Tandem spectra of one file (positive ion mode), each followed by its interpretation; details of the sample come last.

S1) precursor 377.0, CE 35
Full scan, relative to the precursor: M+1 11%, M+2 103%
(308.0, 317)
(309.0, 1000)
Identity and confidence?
Reads as inorganic or metal-containing ion. This scan alone may not settle the call. RT = 536 s

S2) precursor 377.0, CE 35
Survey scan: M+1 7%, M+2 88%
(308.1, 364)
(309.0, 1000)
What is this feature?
Reads as inorganic or metal-containing ion. This scan alone may not settle the call. RT = 540 s

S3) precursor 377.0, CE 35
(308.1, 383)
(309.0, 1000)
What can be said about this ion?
Reads as inorganic or metal-containing ion. This scan alone may not settle the call. RT = 550 s

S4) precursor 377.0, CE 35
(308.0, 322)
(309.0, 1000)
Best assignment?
Reads as inorganic or metal-containing ion. This scan alone may not settle the call. RT = 537 s

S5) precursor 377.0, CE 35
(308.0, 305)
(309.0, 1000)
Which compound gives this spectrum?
Reads as inorganic or metal-containing ion. This scan alone may not settle the call. RT = 531 s

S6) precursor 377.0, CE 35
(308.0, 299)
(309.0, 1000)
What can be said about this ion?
Reads as inorganic or metal-containing ion. This scan alone may not settle the call. RT = 547 s

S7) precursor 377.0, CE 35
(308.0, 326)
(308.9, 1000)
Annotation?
Reads as inorganic or metal-containing ion. This scan alone may not settle the call. RT = 525 s

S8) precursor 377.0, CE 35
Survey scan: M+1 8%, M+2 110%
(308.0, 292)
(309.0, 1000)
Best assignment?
Reads as inorganic or metal-containing ion. This scan alone may not settle the call. RT = 544 s

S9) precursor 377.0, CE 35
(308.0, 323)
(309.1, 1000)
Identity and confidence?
Reads as inorganic or metal-containing ion. This scan alone may not settle the call. RT = 539 s

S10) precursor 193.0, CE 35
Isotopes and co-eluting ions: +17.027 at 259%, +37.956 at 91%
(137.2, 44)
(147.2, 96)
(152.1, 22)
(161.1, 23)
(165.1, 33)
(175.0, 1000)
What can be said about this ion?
Composition C6H9O7+; not identified further. This scan alone may not settle the call. RT = 607 s

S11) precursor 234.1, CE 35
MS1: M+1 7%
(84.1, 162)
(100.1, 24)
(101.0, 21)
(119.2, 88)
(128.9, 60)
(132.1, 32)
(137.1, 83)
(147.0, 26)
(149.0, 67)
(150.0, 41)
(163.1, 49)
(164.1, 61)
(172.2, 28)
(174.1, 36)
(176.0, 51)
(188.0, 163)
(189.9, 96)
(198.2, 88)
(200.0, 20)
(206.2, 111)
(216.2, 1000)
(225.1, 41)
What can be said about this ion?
Best ion formula, uncertain: C8H12NO7+. This ion alone may not settle the call. RT = 608 s

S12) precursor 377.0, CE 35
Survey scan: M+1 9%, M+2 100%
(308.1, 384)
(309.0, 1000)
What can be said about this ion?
Reads as inorganic or metal-containing ion. This scan alone may not settle the call. RT = 549 s

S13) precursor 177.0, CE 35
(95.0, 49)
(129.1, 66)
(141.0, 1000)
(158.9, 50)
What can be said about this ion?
Best ion formula, uncertain: C6H9O6+. RT = 523 s

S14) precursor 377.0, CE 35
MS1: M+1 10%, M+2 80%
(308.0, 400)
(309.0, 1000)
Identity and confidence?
Reads as inorganic or metal-containing ion. This scan alone may not settle the call. RT = 546 s

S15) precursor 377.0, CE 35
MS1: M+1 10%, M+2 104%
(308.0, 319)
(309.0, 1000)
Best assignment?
Reads as inorganic or metal-containing ion. This scan alone may not settle the call. RT = 552 s

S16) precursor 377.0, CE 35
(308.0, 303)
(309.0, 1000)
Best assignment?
Reads as inorganic or metal-containing ion. This scan alone may not settle the call. RT = 543 s

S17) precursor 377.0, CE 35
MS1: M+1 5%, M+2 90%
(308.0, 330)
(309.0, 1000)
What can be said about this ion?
Reads as inorganic or metal-containing ion. This scan alone may not settle the call. RT = 529 s

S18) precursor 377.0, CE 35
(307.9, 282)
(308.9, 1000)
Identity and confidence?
Reads as inorganic or metal-containing ion. This scan alone may not settle the call. RT = 557 s

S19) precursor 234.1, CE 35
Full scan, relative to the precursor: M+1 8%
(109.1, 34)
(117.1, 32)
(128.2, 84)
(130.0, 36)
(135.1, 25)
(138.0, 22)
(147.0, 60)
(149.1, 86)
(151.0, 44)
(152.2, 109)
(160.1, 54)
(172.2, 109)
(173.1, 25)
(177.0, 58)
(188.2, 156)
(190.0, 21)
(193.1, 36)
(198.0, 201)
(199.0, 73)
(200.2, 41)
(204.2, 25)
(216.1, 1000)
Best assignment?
Best ion formula, uncertain: C8H12NO7+. This ion alone may not settle the call. RT = 607 s

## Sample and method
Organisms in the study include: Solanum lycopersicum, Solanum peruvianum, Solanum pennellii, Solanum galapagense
MS platform: LTQ-FT (Thermo Fisher Scientific)
Sample: organism: Solanum peruvianum; tissue: fruit; cultivar: LA0372
Dataset: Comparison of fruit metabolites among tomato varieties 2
